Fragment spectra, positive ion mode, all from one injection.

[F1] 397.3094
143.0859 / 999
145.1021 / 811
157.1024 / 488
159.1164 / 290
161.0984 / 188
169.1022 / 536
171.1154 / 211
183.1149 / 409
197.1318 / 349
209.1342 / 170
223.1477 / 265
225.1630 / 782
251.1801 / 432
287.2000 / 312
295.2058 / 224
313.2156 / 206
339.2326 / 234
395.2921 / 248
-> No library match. Ranked ion formulas (unconfirmed): C27H41O2+ 0.80. By mass alone: 143.0859 C11H11+. Observed at 5.4 min.

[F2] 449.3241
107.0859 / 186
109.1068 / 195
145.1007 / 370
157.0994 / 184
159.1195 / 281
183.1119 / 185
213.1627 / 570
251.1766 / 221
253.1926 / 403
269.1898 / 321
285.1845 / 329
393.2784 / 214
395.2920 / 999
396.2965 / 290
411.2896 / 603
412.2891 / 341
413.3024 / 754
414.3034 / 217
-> Composition C27H45O5+; not identified further. Observed at 5.5 min.

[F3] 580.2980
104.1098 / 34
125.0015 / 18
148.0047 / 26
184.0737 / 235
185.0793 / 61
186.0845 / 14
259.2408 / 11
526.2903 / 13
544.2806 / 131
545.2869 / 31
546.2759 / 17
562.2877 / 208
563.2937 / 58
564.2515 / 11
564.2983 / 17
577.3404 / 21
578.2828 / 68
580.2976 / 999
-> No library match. No formula scored well. Precursor loses H2O to 562.2877, 2 H2O to 544.2806. Observed at 5.4 min.

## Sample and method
Source given for the study: animalia
Acquired on: maXis
Preparation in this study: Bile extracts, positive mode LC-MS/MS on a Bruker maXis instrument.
Method: positive mode LC-MS/MS, maXis
Material: bile
Study: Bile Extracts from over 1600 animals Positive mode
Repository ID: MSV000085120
